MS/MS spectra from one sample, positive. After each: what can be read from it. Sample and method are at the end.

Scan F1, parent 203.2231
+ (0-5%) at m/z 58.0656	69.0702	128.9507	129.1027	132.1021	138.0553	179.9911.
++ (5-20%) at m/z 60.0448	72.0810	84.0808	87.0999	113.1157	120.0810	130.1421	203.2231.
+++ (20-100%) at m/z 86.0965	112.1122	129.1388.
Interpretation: [M+H]+ of C10H26N4, probably Spermine, NCCCNCCCCNCCCN. Estimated probability 0.88. Retention 0.9 min.
Candidates for C10H26N4 [M+H]+, with the chance of each: Spermine, NCCCNCCCCNCCCN, p=88%; none of these, p=12%
Fragment ions: 203.2231: C10H27N4+ (precursor); 129.1388: C7H17N2+ from *CCCCNCCCN; 86.0965: C5H12N+; 84.0808: C5H10N+; 72.0810: C4H10N+; 58.0656: C3H8N+

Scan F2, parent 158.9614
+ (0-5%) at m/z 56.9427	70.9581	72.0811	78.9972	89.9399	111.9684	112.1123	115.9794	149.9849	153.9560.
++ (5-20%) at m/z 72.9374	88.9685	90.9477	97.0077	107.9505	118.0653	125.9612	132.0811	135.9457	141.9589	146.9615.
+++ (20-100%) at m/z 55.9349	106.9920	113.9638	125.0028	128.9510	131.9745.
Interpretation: Likely inorganic or metal-containing ion. Estimated probability 0.80. Retention 1.1 min.

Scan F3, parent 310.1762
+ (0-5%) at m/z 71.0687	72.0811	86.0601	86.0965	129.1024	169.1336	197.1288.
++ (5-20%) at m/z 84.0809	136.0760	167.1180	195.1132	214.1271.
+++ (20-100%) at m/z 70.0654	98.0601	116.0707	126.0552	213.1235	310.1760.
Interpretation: Likely Pro-Pro-Pro, O=C(O)C1CCCN1C(=O)C1CCCN1C(=O)C1CCCN1 or a close isomer (C15H23N3O4, [M+H]+). Estimated probability 0.78. Retention 0.4 min.
Candidates for C15H23N3O4 [M+H]+, with the chance of each: Pro-Pro-Pro, O=C(O)C1CCCN1C(=O)C1CCCN1C(=O)C1CCCN1, p=78%; none of these, p=22%
Fragment ions: 310.1760: C15H24N3O4+ (precursor); 213.1235: C10H17N2O3+; 195.1132: C10H15N2O2+; 167.1180: C9H15N2O+; 136.0760: C8H10NO+; 126.0552: C6H8NO2+; 116.0707: C5H10NO2+; 98.0601: C5H8NO+; 86.0965: C5H12N+; 84.0809: C5H10N+; 70.0654: C4H8N+

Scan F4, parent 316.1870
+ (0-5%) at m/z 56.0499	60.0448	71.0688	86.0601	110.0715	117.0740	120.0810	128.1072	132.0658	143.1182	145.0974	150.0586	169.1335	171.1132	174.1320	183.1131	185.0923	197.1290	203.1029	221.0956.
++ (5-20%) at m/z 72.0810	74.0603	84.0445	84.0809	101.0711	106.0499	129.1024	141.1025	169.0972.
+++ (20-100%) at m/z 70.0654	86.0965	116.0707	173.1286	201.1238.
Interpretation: [M+H]+ of C14H25N3O5; a weak lead is Thr-Val-Pro, CC(C)C(NC(=O)C(N)C(C)O)C(=O)N1CCCC1C(=O)O or something close to it. Estimated probability 0.51. Retention 0.6 min.
Candidates for C14H25N3O5 [M+H]+, with the chance of each: Thr-Val-Pro, CC(C)C(NC(=O)C(N)C(C)O)C(=O)N1CCCC1C(=O)O, p=24%; Val-Thr-Pro, CC(C)C(N)C(=O)NC(C(=O)N1CCCC1C(=O)O)C(C)O, p=9%; none of these, p=67%
Fragment ions: 201.1238: C9H17N2O3+; 173.1286: C8H17N2O2+; 169.1335: C9H17N2O+; 169.0972: C8H13N2O2+; 143.1182: C7H15N2O+; 141.1025: C7H13N2O+; 132.0658: C5H10NO3+; 129.1024: C6H13N2O+; 128.1072: C7H14NO+; 116.0707: C5H10NO2+; 106.0499: C3H8NO3+; 101.0711: C4H9N2O+; 86.0965: C5H12N+; 84.0809: C5H10N+; 84.0445: C4H6NO+; 74.0603: C3H8NO+; 72.0810: C4H10N+; 70.0654: C4H8N+

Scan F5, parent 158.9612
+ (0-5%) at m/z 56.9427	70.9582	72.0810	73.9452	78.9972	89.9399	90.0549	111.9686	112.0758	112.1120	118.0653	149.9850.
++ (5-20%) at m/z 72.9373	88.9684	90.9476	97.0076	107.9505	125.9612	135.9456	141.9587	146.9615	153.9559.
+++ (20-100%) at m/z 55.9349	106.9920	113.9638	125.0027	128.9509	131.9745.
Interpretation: Likely inorganic or metal-containing ion. Estimated probability 0.80. Retention 0.9 min.

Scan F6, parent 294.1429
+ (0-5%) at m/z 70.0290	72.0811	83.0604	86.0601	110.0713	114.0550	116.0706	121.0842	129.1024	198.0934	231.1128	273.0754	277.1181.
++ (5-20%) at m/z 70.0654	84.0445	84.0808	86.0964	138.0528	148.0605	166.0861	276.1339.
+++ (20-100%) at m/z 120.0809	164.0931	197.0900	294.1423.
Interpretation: Ion C12H21N3NaO4+, likely [M+Na]+ of C12H21N3O4; structure open. This ion alone may not settle the call. Estimated probability 0.74. Retention 1.0 min.
Fragment ions: 294.1423: C12H21N3NaO4+ (precursor); 197.0900: C7H14N2NaO3+; 166.0861: C9H12NO2+; 148.0605: C5H10NO4+; 138.0528: C5H9NNaO2+; 129.1024: C6H13N2O+; 120.0809: C8H10N+; 86.0964: C5H12N+; 84.0808: C5H10N+; 84.0445: C4H6NO+; 83.0604: C4H7N2+; 70.0654: C4H8N+

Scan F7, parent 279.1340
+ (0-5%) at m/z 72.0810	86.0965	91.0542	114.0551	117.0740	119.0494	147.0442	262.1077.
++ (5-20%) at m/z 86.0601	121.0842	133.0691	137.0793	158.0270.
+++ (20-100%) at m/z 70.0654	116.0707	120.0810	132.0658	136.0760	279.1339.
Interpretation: Likely tyrosyl-proline, NC(Cc1ccc(O)cc1)C(=O)N1CCCC1C(=O)O or a close isomer (C14H18N2O4, [M+H]+). Estimated probability 0.71. Retention 0.7 min.
Candidates for C14H18N2O4 [M+H]+, with the chance of each: tyrosyl-proline, NC(Cc1ccc(O)cc1)C(=O)N1CCCC1C(=O)O, p=32%; NC(Cc1ccccc1)C(=O)N1CC(O)CC1C(=O)O, p=12%; none of these, p=56%
Fragment ions: 279.1339: C14H19N2O4+ (precursor); 136.0760: C8H10NO+; 132.0658: C5H10NO3+; 120.0810: C8H10N+; 119.0494: C8H7O+; 116.0707: C5H10NO2+; 86.0601: C4H8NO+; 70.0654: C4H8N+

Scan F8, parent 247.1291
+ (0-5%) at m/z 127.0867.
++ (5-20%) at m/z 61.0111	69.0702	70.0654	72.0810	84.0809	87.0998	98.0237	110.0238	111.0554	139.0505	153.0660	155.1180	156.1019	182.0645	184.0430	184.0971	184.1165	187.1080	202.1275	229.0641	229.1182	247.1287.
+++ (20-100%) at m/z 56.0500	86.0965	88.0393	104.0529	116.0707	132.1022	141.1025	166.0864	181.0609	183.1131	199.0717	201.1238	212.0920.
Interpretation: [M+H]+ of C10H18N2O5; a weak lead is aspartylleucine, CC(C)CC(NC(=O)C(N)CC(=O)O)C(=O)O or something close to it. Estimated probability 0.60. Retention 0.6 min.
Candidates for C10H18N2O5 [M+H]+, with the chance of each: aspartylleucine, CC(C)CC(NC(=O)C(N)CC(=O)O)C(=O)O, p=60%; Asp-Ile, CCC(C)C(NC(=O)C(N)CC(=O)O)C(=O)O, p=8%; none of these, p=32%
Fragment ions: 247.1287: C10H19N2O5+ (precursor); 229.1182: C10H17N2O4+; 212.0920: C10H14NO4+; 201.1238: C9H17N2O3+; 199.0717: C8H11N2O4+; 187.1080: C8H15N2O3+; 184.0971: C9H14NO3+; 183.1131: C9H15N2O2+; 181.0609: C8H9N2O3+; 166.0864: C9H12NO2+; 156.1019: C8H14NO2+; 155.1180: C8H15N2O+; 153.0660: C7H9N2O2+; 141.1025: C7H13N2O+; 132.1022: C6H14NO2+; 127.0867: C6H11N2O+; 116.0707: C5H10NO2+; 111.0554: C5H7N2O+; 110.0238: C5H4NO2+; 98.0237: C4H4NO2+; 88.0393: C3H6NO2+; 86.0965: C5H12N+; 84.0809: C5H10N+; 72.0810: C4H10N+; 70.0654: C4H8N+; 69.0702: C5H9+; 56.0500: C3H6N+

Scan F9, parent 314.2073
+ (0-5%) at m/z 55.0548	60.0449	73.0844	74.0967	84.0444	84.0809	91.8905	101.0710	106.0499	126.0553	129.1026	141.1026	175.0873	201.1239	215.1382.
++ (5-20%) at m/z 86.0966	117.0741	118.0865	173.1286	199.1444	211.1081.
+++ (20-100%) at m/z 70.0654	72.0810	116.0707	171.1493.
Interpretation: [M+H]+ of C15H27N3O4; a weak lead is Val-Val-Pro, CC(C)C(N)C(=O)NC(C(=O)N1CCCC1C(=O)O)C(C)C or something close to it. Likely class: Carboxylic acids and derivatives. Estimated probability 0.60. Retention 1.1 min.
Candidates for C15H27N3O4 [M+H]+, with the chance of each: Val-Val-Pro, CC(C)C(N)C(=O)NC(C(=O)N1CCCC1C(=O)O)C(C)C, p=60%; none of these, p=40%
Fragment ions: 211.1081: C10H15N2O3+; 199.1444: C10H19N2O2+; 173.1286: C8H17N2O2+; 171.1493: C9H19N2O+; 118.0865: C5H12NO2+; 116.0707: C5H10NO2+; 86.0966: C5H12N+; 84.0809: C5H10N+; 72.0810: C4H10N+; 70.0654: C4H8N+

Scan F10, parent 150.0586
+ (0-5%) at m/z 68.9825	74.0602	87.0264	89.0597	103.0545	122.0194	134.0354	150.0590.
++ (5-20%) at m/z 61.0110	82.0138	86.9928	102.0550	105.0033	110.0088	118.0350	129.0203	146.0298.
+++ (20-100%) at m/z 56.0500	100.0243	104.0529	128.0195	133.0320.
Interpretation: Ion formula C5H12NO2S+; adduct and structure open. Much of the strong signal is not assigned to this ion. Retention 0.9 min.

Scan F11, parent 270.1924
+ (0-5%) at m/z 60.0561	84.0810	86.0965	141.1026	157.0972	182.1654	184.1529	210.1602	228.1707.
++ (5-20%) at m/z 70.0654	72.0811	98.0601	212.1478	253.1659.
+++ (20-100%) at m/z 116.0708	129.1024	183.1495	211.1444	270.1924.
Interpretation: [M+H]+ of C12H23N5O2; a weak lead is cyclo(L-Leu-Arg), CC(C)CC1NC(=O)C(CCCNC(=N)N)NC1=O or something close to it. Estimated probability 0.50. Retention 0.9 min.
Candidates for C12H23N5O2 [M+H]+, with the chance of each: cyclo(L-Leu-Arg), CC(C)CC1NC(=O)C(CCCNC(=N)N)NC1=O, p=36%; CCC(C)C1NC(=O)C(CCCNC(=N)N)NC1=O (in silico), p=8%; none of these, p=56%
Fragment ions: 270.1924: C12H24N5O2+ (precursor); 253.1659: C12H21N4O2+; 211.1444: C11H19N2O2+; 183.1495: C10H19N2O+; 157.0972: C7H13N2O2+; 129.1024: C6H13N2O+; 116.0708: C5H10NO2+; 98.0601: C5H8NO+; 86.0965: C5H12N+; 72.0811: C4H10N+; 70.0654: C4H8N+

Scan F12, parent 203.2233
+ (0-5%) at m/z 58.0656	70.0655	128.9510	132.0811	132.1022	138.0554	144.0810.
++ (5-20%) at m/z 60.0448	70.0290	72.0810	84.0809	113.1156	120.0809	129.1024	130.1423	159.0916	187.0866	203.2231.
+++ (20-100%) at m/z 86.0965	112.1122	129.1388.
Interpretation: [M+H]+ of C10H26N4, probably Spermine, NCCCNCCCCNCCCN. Likely class: Organonitrogen compounds. A better scan would help confirm this. Estimated probability 0.85. Retention 0.7 min.
Candidates for C10H26N4 [M+H]+, with the chance of each: Spermine, NCCCNCCCCNCCCN, p=85%; none of these, p=15%
Fragment ions: 203.2231: C10H27N4+ (precursor); 129.1388: C7H17N2+ from *CCCCNCCCN; 86.0965: C5H12N+; 84.0809: C5H10N+; 72.0810: C4H10N+

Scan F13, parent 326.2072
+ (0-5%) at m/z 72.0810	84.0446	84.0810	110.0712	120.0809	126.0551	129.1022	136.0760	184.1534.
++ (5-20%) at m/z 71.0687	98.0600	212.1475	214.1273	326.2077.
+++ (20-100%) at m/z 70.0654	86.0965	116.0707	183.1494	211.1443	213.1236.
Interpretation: [M+H]+ of C16H27N3O4; a weak lead is Ile-Pro-Pro, CCC(C)C(N)C(=O)N1CCCC1C(=O)N1CCCC1C(=O)O or something close to it. Likely class: Polypeptides. Estimated probability 0.56. Retention 0.8 min.
Candidates for C16H27N3O4 [M+H]+, with the chance of each: Ile-Pro-Pro, CCC(C)C(N)C(=O)N1CCCC1C(=O)N1CCCC1C(=O)O, p=56%; Leu-Pro-Pro, CC(C)CC(N)C(=O)N1CCCC1C(=O)N1CCCC1C(=O)O, p=13%; none of these, p=31%
Fragment ions: 326.2077: C16H28N3O4+ (precursor); 213.1236: C10H17N2O3+; 211.1443: C11H19N2O2+; 183.1494: C10H19N2O+; 126.0551: C6H8NO2+; 116.0707: C5H10NO2+; 98.0600: C5H8NO+; 86.0965: C5H12N+; 70.0654: C4H8N+

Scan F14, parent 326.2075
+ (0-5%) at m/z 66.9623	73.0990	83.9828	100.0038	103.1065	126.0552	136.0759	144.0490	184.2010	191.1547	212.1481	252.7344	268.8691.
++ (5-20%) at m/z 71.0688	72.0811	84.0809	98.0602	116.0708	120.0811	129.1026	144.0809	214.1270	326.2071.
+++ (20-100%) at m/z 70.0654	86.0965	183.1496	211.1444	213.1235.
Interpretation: [M+H]+ of C16H27N3O4; a weak lead is Ile-Pro-Pro, CCC(C)C(N)C(=O)N1CCCC1C(=O)N1CCCC1C(=O)O or something close to it. Likely class: Polypeptides. Estimated probability 0.56. Retention 1.2 min.
Candidates for C16H27N3O4 [M+H]+, with the chance of each: Ile-Pro-Pro, CCC(C)C(N)C(=O)N1CCCC1C(=O)N1CCCC1C(=O)O, p=56%; Leu-Pro-Pro, CC(C)CC(N)C(=O)N1CCCC1C(=O)N1CCCC1C(=O)O, p=13%; none of these, p=31%
Fragment ions: 326.2071: C16H28N3O4+ (precursor); 213.1235: C10H17N2O3+; 211.1444: C11H19N2O2+; 191.1547: C12H19N2+; 183.1496: C10H19N2O+; 144.0809: C10H10N+; 129.1026: C6H13N2O+; 120.0811: C8H10N+; 116.0708: C5H10NO2+; 98.0602: C5H8NO+; 86.0965: C5H12N+; 84.0809: C5H10N+; 72.0811: C4H10N+; 70.0654: C4H8N+

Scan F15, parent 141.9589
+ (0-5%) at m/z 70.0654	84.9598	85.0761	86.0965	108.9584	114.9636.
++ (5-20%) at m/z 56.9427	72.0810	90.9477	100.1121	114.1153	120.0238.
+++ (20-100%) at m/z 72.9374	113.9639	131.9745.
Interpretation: Likely inorganic or metal-containing ion. Estimated probability 0.80. Retention 0.7 min.

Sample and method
Species: Prevotella stercorea
MS platform: Q Exactive
Preparation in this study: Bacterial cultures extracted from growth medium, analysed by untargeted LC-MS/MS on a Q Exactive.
Material: bacterial culture
Treatment: no bile acids (control)
Time: 72 h
Strain: G000235885 | Leyella stercorea DSM 18206
Project: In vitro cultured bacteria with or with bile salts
Tags: Bile acids, Mono-culture
